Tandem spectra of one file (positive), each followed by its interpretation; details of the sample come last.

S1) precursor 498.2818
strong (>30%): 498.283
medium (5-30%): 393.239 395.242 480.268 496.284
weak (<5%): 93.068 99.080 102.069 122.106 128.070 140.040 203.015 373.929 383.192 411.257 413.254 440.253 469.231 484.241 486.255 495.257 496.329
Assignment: Tentative composition C27H41NNaO6+. A better scan would help confirm this. RT 259 s.

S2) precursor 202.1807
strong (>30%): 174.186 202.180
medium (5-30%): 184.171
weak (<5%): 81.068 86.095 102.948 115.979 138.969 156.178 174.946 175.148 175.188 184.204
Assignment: Ion C11H24NO2+, likely [M+H]+ of C11H23NO2; structure open. A better scan would help confirm this. RT 260 s.
Peaks: m/z 174.186 C10H24NO+ loss of CO; m/z 202.180 precursor

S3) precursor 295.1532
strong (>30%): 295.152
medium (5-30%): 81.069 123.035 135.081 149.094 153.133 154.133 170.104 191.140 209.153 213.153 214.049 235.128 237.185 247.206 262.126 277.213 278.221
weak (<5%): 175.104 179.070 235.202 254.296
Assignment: Tentative composition C14H24NaO5+. A better scan would help confirm this. RT 260 s.

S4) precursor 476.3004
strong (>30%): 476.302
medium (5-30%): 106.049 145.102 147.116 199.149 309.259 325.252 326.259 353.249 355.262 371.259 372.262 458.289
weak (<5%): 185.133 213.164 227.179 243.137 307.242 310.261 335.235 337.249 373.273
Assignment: Ion C27H42NO6+, likely [M+H]+ of C27H41NO6; structure open. Likely class: Steroids and steroid derivatives. RT 261 s.
Peaks: m/z 106.049 C3H8NO3+; m/z 147.116 C11H15+; m/z 185.133 C14H17+; m/z 199.149 C15H19+; m/z 213.164 C16H21+; m/z 227.179 C17H23+; m/z 243.137 C16H19O2+; m/z 307.242 C23H31+; m/z 309.259 C23H33+; m/z 325.252 C23H33O+; m/z 326.259 C23H34O+•; m/z 335.235 C24H31O+; m/z 355.262 C24H35O2+; m/z 371.259 C24H35O3+; m/z 373.273 C24H37O3+; m/z 458.289 C27H40NO5+ loss of H2O; m/z 476.302 precursor

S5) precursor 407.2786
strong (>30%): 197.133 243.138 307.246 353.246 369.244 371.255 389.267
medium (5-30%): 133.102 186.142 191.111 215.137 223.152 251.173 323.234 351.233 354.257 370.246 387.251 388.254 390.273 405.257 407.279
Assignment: The ion is C24H39O5+. A better scan would help confirm this. RT 263 s.

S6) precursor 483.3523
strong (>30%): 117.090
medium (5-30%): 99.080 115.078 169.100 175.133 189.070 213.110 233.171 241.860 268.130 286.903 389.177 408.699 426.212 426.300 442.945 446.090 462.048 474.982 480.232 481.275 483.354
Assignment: Likely PPG (8), CC(O)COC(C)COC(C)COC(C)COC(C)COC(C)COC(C)COC(C)CO (C24H50O9, [M+H]+). Likely class: Organooxygen compounds. RT 264 s.
Peaks: m/z 99.080 C6H11O+; m/z 117.090 C6H13O2+; m/z 169.100 C13H13+; m/z 175.133 C9H19O3+; m/z 213.110 C11H17O4+; m/z 483.354 precursor
Ranked candidates for C24H50O9 [M+H]+: PPG (8), CC(O)COC(C)COC(C)COC(C)COC(C)COC(C)COC(C)COC(C)CO 83%; CC(O)COC(C)COC(C)COC(C)COCC(C)OCC(C)OCC(C)OCC(C)O 5%; not listed 12%

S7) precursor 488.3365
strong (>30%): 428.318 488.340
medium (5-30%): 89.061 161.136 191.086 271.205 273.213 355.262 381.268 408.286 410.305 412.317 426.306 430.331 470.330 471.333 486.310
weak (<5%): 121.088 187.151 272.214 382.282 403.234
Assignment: Tentative composition C29H46NO5+. Likely class: Steroids and steroid derivatives. RT 265 s.
Peaks: m/z 191.086 C15H11+; m/z 271.205 C19H27O+; m/z 355.262 C24H35O2+; m/z 381.268 C25H35NO2+•; m/z 410.305 C27H40NO2+ loss of C2H6O3; m/z 428.318 C27H42NO3+ loss of C2H4O2; m/z 430.331 C27H44NO3+ loss of C2H2O2; m/z 488.340 precursor

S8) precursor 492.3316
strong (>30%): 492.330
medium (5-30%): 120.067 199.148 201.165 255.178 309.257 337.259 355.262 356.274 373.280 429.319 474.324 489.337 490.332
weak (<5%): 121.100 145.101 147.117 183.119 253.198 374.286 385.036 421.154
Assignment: The ion is C28H46NO6+. RT 267 s.

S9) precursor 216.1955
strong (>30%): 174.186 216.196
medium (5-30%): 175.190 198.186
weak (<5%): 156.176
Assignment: The ion is C12H26NO2+. A better scan would help confirm this. RT 269 s.

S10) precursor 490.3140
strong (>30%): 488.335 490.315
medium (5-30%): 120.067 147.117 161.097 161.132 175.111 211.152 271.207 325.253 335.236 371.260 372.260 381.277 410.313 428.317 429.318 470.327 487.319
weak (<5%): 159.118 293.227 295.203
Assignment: The ion is C28H44NO6+. A better scan would help confirm this. RT 269 s.

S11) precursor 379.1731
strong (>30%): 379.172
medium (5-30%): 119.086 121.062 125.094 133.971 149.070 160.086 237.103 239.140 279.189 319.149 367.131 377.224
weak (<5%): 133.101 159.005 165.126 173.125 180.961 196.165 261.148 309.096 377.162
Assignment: Tentative composition C18H28NaO7+. A better scan would help confirm this. RT 271 s.

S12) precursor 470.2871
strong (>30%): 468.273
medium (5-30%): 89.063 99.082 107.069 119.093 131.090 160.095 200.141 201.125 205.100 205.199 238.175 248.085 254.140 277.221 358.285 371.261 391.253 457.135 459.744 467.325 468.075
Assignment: Tentative composition C26H41NNaO5+. A better scan would help confirm this. RT 271 s.

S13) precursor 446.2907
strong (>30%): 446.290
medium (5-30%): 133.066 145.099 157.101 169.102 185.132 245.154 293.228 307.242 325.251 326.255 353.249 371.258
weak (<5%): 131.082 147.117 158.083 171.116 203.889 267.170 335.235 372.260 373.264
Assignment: Tentative composition C26H40NO5+. A better scan would help confirm this. RT 272 s.

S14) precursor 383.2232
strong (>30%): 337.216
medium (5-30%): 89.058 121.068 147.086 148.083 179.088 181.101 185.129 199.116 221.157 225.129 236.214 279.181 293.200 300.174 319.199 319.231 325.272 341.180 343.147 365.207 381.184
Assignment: The ion is C24H31O4+. A better scan would help confirm this. Some main peaks are unassigned, so the spectrum may be mixed. RT 272 s.

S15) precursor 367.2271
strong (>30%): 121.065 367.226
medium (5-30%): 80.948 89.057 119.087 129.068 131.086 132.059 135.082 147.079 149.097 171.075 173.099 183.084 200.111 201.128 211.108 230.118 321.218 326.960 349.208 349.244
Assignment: The ion is C24H31O3+. RT 275 s.

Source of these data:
Species: Homo sapiens
Mass spectrometer: maXis
Study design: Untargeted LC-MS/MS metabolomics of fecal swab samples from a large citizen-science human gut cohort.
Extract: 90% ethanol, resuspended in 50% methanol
Clinical group: unhealthy (not otherwise specified)
Material: feces
Study: AmericanGut3K dataset
